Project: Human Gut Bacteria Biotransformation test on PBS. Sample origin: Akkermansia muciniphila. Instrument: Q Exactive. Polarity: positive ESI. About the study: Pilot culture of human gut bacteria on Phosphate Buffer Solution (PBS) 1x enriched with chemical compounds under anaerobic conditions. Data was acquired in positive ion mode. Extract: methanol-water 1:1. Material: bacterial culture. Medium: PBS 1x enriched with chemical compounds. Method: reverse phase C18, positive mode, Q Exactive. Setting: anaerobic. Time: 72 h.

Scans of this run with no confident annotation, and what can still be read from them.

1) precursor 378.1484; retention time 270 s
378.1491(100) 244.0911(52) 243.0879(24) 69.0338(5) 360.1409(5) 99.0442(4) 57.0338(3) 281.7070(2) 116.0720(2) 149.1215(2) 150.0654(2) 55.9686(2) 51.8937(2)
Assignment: Not annotated.

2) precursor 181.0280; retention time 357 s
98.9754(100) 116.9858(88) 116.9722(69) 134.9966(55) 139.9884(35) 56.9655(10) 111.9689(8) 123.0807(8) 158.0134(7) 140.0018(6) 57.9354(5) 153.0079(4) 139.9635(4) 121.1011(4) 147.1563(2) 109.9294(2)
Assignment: Likely inorganic or metal-containing ion. Estimated probability 0.80.

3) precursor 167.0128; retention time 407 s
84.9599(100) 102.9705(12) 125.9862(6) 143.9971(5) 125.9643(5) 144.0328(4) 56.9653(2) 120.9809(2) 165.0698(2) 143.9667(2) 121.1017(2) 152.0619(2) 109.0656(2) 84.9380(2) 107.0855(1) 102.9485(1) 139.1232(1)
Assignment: Likely inorganic or metal-containing ion. Estimated probability 0.80.

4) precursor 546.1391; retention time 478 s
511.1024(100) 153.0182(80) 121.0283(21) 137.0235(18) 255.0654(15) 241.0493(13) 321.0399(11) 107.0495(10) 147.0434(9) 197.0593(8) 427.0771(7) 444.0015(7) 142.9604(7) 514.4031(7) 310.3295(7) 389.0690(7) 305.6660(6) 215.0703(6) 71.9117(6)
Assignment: Neutral losses: H2O + NH3 to 511.1024. Tentative formulas, best first: C29H24NO10+, score 0.61; C21H28N3O12S+, score 0.18. Under C29H24NO10+: assigned ions: 511.1024 C29H19O9+, 255.0654 C15H11O4+, 241.0493 C14H9O4+, 215.0703 C13H11O3+, 197.0593 C13H9O2+, 153.0182 C7H5O4+, 147.0434 C9H7O2+, 137.0235 C7H5O3+, 121.0283 C7H5O2+, 107.0495 C7H7O+.

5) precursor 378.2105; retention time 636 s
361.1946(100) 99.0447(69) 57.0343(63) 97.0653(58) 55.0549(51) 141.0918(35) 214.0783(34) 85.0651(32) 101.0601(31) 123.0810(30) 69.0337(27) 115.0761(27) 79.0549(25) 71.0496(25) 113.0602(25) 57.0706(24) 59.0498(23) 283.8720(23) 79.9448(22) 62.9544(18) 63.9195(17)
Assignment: Unknown.

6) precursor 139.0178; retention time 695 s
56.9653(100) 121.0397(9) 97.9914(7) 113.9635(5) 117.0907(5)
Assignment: Probably not a sample metabolite as such: calcium adduct ion, CaC4H7N2O+. A better scan would help confirm this. Estimated probability 0.90.

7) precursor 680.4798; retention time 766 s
495.2658(100)(C30H40O4P+) 439.2049(60)(C26H32O4P+) 383.1408(51)(C22H24O4P+) 551.3265(50) 607.3936(38) 57.0704(28)(C4H9+ (*C(C)(C)C)) 663.4522(18)(C42H64O4P+) 327.0792(18)(C18H16O4P+) 310.9828(9) 650.2444(9) 489.7386(8) 647.0858(8) 412.9340(7) 315.7920(7) 372.2888(7) 147.1158(7) 405.0210(7)
Assignment: [M+NH4]+ of C42H63O4P, probably Tris(2,4-di-tert-butylphenyl)phosphate, CC(C)(C)c1ccc(OP(=O)(Oc2ccc(C(C)(C)C)cc2C(C)(C)C)Oc2ccc(C(C)(C)C)cc2C(C)(C)C)c(C(C)(C)C)c1. Estimated probability 0.82.
Possible structures for C42H63O4P [M+NH4]+ (probability): 82% Tris(2,4-di-tert-butylphenyl)phosphate, CC(C)(C)c1ccc(OP(=O)(Oc2ccc(C(C)(C)C)cc2C(C)(C)C)Oc2ccc(C(C)(C)C)cc2C(C)(C)C)c(C(C)(C)C)c1; 18% something else

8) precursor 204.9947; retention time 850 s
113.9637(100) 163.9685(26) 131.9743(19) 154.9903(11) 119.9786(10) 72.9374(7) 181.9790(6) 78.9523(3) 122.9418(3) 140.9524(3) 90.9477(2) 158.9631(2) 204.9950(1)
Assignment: Likely inorganic or metal-containing ion. Estimated probability 0.80.

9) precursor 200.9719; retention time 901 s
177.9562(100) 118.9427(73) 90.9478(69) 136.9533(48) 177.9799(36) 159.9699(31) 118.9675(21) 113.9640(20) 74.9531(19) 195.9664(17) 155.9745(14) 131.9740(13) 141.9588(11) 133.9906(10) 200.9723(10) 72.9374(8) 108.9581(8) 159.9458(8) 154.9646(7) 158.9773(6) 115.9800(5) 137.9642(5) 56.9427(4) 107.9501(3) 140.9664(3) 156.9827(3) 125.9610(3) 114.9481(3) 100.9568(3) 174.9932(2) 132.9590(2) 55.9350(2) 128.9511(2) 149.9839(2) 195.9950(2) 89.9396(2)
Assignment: Likely inorganic or metal-containing ion. Estimated probability 0.80.
